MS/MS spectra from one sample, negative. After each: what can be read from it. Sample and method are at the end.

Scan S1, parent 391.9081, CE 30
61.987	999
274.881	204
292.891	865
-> Likely inorganic or metal-containing ion. RT 18.1 min.

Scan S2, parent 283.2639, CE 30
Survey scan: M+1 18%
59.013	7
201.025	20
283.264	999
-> Ion formula C18H35O2-; adduct and structure open. RT 18.5 min.

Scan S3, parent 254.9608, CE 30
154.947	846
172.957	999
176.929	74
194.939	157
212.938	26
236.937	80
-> Likely inorganic or metal-containing ion. The spectrum may be mixed. RT 18.9 min.

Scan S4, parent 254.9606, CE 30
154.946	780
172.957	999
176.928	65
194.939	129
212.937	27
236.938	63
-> Likely inorganic or metal-containing ion. The spectrum may be mixed. RT 18.4 min.

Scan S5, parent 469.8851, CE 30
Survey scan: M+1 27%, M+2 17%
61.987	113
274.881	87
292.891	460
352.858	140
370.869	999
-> Likely inorganic or metal-containing ion. RT 18.6 min.

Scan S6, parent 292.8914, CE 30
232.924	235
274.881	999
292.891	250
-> Likely inorganic or metal-containing ion. A better scan would help confirm this. RT 19.0 min.

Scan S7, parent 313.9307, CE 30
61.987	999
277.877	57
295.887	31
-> Likely inorganic or metal-containing ion. RT 18.3 min.

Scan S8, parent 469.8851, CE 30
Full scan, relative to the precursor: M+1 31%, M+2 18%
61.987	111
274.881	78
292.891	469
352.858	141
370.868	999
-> Likely inorganic or metal-containing ion. RT 18.1 min.

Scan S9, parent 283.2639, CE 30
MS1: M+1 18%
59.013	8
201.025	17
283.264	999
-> Ion formula C18H35O2-; adduct and structure open. A better scan would help confirm this. RT 18.7 min.

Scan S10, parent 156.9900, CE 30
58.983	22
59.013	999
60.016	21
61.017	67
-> Precursor loses H3PO4 to 59.013. The spectrum may be mixed. RT 18.7 min.

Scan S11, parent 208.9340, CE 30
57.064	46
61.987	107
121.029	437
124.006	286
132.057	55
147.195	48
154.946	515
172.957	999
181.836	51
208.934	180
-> Likely metal adduct ion. RT 18.3 min.

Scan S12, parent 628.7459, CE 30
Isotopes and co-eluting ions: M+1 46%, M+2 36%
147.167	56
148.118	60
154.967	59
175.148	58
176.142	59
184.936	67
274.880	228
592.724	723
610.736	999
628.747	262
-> Likely inorganic or metal-containing ion. RT 17.9 min.

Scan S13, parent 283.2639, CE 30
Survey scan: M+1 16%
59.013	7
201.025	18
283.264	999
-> Ion formula C18H35O2-; adduct and structure open. RT 18.5 min.

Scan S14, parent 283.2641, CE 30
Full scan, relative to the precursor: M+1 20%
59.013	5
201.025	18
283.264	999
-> Ion formula C18H35O2-; adduct and structure open. RT 18.0 min.

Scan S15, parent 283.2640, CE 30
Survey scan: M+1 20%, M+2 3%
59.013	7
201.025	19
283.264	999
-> Ion formula C18H35O2-; adduct and structure open. RT 18.9 min.

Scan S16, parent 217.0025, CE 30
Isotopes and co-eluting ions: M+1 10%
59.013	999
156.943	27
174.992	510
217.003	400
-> Tentative formulas, best first: C4H11O6P2- 0.13. Precursor loses C2H2O to 174.992. RT 18.9 min.

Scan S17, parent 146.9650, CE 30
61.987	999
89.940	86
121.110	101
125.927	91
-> Likely inorganic or metal-containing ion. RT 18.3 min.

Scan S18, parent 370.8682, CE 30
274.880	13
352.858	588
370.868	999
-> Likely inorganic or metal-containing ion. A better scan would help confirm this. RT 18.5 min.

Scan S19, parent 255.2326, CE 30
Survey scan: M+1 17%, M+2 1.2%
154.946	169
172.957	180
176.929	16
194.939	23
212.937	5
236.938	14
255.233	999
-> Best ion formula, uncertain: C16H31O2-. RT 18.1 min.

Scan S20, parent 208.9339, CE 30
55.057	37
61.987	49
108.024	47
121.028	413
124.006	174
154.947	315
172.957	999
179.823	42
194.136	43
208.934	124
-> Likely metal adduct ion. RT 18.9 min.

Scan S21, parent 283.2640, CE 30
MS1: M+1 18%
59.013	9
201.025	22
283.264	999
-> Ion formula C18H35O2-; adduct and structure open. RT 18.8 min.

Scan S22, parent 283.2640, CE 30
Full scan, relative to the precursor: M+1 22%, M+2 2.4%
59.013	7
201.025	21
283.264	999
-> Ion formula C18H35O2-; adduct and structure open. RT 18.7 min.

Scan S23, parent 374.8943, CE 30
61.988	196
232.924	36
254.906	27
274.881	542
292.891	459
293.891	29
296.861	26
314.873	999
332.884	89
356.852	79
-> Likely inorganic or metal-containing ion. RT 18.4 min.

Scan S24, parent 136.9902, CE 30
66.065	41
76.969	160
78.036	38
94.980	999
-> Likely inorganic or metal-containing ion. A better scan would help confirm this. RT 19.1 min.

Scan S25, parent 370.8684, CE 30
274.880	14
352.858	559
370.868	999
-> Likely inorganic or metal-containing ion. RT 18.8 min.

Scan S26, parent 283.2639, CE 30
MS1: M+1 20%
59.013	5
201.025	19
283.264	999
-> Ion formula C18H35O2-; adduct and structure open. A better scan would help confirm this. RT 18.3 min.

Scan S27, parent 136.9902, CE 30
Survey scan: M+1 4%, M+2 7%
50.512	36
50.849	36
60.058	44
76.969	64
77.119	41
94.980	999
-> Best ion formula, uncertain: C3H5O4S-. RT 19.2 min.
Peak assignments: 94.980: CH3O3S- loss of C2H2O; 76.969: CHO2S- loss of C2H4O2

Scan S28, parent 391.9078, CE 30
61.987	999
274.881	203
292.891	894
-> Likely inorganic or metal-containing ion. RT 19.1 min.

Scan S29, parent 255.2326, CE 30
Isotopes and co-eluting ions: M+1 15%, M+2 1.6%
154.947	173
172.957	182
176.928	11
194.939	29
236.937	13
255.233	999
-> Best ion formula, uncertain: C16H31O2-. RT 18.9 min.

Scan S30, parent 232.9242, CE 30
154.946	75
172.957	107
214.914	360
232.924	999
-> Likely inorganic or metal-containing ion. RT 18.4 min.

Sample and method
Source: Mus musculus
Instrument: Thermo Q Exactive HF-X Orbitrap
Treatment: fed (control)
Material: Liver
Genotype: wild type
Method: HILIC negative mode
Extract: acetonitrile/methanol/water 4/4/2
Sample: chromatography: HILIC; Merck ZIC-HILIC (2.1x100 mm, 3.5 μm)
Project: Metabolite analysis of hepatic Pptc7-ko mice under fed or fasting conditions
